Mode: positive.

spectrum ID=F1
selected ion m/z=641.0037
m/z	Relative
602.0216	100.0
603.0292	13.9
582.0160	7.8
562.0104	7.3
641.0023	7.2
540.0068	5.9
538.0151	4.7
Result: Reads as inorganic or metal-containing ion. This scan alone may not settle the call. Estimated probability 0.77. RT = 2.1 min

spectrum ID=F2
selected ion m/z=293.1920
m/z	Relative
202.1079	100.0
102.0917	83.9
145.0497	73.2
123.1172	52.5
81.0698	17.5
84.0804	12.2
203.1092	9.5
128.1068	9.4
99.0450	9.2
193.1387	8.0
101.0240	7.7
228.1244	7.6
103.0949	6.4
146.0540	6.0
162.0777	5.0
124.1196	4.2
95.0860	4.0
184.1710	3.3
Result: Small ions: 123.1172 C9H15+, 84.0804 C5H10N+, 81.0698 C6H9+. No confident formula. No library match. RT = 2.6 min

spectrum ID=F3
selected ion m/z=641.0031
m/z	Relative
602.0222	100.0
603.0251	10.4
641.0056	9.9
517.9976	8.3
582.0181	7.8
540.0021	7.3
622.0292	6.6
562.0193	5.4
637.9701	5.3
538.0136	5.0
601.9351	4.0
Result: Reads as inorganic or metal-containing ion. This scan alone may not settle the call. Estimated probability 0.69. RT = 2.7 min

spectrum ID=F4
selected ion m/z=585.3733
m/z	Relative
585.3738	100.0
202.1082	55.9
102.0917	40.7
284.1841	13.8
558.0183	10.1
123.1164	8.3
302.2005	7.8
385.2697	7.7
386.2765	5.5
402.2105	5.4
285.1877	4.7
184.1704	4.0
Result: Likely formula C30H52N2O9 ([M+H]+, ion C30H53N2O9+). Estimated probability 0.72. RT = 2.7 min.
Annotated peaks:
102.0917 C5H12NO+
123.1164 C9H15+
184.1704 C11H22NO+
202.1082 C9H16NO4+
302.2005 C18H26N2O2+•
385.2697 C20H37N2O5+
585.3738 C30H53N2O9+ (precursor)

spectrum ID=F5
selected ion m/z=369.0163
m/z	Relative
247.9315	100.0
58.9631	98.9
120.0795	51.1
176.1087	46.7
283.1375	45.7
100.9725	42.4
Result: Reads as inorganic or metal-containing ion. This scan alone may not settle the call. Estimated probability 0.77. RT = 2.8 min

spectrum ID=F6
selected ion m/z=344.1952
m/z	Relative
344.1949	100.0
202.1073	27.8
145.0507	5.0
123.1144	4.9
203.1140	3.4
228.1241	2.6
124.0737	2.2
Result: Best ion formula, uncertain: C17H27N3NaO3+. This ion alone may not settle the call. Estimated probability 0.73. RT = 2.8 min.
Annotated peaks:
124.0737 C5H11NNaO+
145.0507 C7H8NNaO+•
202.1073 C10H15N2NaO+•
344.1949 C17H27N3NaO3+ (precursor)

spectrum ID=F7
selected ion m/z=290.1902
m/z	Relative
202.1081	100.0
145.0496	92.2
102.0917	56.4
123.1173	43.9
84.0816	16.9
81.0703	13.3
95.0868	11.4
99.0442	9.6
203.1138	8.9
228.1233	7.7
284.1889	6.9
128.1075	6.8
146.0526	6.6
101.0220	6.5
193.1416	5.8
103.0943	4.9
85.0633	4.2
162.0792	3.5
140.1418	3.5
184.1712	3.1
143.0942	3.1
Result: Small ions: 128.1075 C7H14NO+, 123.1173 C9H15+, 102.0917 C5H12NO+, 84.0816 C5H10N+, 81.0703 C6H9+. Often a marker: 84.0816 (lysine or pipecolate immonium); isomers are possible. No confident formula. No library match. RT = 2.9 min

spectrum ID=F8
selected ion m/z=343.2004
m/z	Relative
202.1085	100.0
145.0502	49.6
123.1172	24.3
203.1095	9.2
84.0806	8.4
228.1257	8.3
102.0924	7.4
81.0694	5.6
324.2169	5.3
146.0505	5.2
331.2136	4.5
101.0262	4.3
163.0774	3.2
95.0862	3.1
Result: Small ions: 123.1172 C9H15+, 102.0924 C5H12NO+, 84.0806 C5H10N+, 81.0694 C6H9+. No confident formula. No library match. RT = 2.9 min

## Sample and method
Sample origin: Mus musculus
MS platform: impact
Preparation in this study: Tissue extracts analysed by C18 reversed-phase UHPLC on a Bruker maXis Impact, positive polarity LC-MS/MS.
Method: C18 RP-UHPLC positive maXis Impact
Material: vagina
